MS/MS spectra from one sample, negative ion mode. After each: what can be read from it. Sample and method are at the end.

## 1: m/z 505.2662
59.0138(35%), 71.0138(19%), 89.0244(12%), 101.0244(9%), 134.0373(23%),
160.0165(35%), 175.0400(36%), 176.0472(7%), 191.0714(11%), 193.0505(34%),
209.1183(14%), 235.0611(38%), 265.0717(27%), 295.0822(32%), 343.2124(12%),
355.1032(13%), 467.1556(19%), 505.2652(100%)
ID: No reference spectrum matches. Formula candidates: C25H37N4O7- (91% of fragment height). Losses from the precursor: C6H10O5 to 343.2124. Low-mass fragments fit 101.0244 C4H5O3-, 89.0244 C3H5O3-, 71.0138 C3H3O2-, 59.0138 C2H3O2-. CE 27.5.

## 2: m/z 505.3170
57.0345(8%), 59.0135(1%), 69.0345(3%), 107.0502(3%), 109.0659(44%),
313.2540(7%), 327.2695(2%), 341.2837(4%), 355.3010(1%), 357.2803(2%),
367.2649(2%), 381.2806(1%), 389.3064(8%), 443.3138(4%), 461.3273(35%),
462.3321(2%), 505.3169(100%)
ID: C29H45O7-; most likely C29H46O7 as [M-H]-. No structure assigned. CE 27.5.
Fragment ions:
505.3169 C29H45O7- (precursor)
461.3273 C28H45O5-
389.3064 C25H41O3-
357.2803 C24H37O2-
313.2540 C22H33O-
109.0659 C7H9O-
107.0502 C7H7O-
69.0345 C4H5O-
57.0345 C3H5O-

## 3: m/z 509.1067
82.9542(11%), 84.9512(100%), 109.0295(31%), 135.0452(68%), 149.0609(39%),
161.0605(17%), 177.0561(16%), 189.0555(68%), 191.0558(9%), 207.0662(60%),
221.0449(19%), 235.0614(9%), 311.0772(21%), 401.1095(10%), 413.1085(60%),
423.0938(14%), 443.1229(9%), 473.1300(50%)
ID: C20H26ClO13-; most likely C20H26O13 as [M+Cl]-. No structure assigned. CE 27.5.
Fragment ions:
473.1300 C20H25O13-
423.0938 C19H19O11-
413.1085 C18H21O11-
401.1095 C17H21O11-
311.0772 C14H15O8-
235.0614 C12H11O5-
221.0449 C11H9O5-
207.0662 C11H11O4-
191.0558 C7H11O6-
189.0555 C11H9O3-
177.0561 C10H9O3-
161.0605 C10H9O2-
149.0609 C9H9O2-
135.0452 C8H7O2-
109.0295 C6H5O2-
82.9542 ClO3-

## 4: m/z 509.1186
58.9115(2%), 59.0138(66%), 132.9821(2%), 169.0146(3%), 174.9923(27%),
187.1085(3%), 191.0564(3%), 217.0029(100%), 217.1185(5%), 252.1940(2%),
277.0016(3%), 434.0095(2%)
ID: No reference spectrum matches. No confident formula. Low-mass fragments fit 59.0138 C2H3O2-. CE 27.5.

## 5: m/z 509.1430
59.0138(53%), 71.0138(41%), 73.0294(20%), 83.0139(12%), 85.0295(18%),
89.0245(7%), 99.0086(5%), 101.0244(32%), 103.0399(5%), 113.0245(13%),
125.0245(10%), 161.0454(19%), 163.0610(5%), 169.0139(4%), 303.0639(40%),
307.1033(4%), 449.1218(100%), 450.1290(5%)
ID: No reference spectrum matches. Formula candidates: C20H30O13P- (100% of fragment height). Assuming C20H30O13P-: peaks explained: 449.1218 C18H26O11P-, 303.0639 C12H16O7P-, 169.0139 C7H5O5-, 163.0610 C6H11O5-, 161.0454 C6H9O5-, 125.0245 C6H5O3-, 113.0245 C5H5O3-, 103.0399 C4H7O3-, 101.0244 C4H5O3-, 99.0086 C4H3O3-, 89.0245 C3H5O3-, 85.0295 C4H5O2-, 83.0139 C4H3O2-, 73.0294 C3H5O2-, 71.0138 C3H3O2-, 59.0138 C2H3O2-. Losses from the precursor: C2H4O2 to 449.1218. CE 27.5.

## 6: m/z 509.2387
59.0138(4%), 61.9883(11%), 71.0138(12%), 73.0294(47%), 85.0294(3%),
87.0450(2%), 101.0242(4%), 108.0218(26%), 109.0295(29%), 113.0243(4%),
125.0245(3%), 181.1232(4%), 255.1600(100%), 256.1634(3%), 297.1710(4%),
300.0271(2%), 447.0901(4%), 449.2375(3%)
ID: Tentative composition C26H37O10-. CE 27.5.
Fragment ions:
297.1710 C16H25O5-
255.1600 C14H23O4-
181.1232 C11H17O2-
113.0243 C5H5O3-
109.0295 C6H5O2-
108.0218 C6H4O2-•
73.0294 C3H5O2-
71.0138 C3H3O2-
59.0138 C2H3O2-

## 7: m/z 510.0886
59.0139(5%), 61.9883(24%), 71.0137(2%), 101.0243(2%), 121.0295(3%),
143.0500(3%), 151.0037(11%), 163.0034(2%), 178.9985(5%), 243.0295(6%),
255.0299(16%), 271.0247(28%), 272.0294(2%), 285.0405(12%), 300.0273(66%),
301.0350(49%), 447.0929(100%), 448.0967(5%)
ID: Tentative composition C21H20NO14-. CE 27.5.
Fragment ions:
301.0350 C15H9O7-
300.0273 C15H8O7-•
285.0405 C15H9O6-
243.0295 C13H7O5-
59.0139 C2H3O2-

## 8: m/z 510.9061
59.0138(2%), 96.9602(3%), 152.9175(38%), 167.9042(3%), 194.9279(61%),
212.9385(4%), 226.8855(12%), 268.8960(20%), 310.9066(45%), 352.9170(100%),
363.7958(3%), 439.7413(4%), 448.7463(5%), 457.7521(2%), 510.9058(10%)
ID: Reads as inorganic or metal-containing ion. CE 27.5.

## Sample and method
Source given for the study: Bergenia purpurascens
MS platform: Q Exactive
Dataset: Reference metabolome of Bergenia purpurascens, several tissues, redundant spectra removed
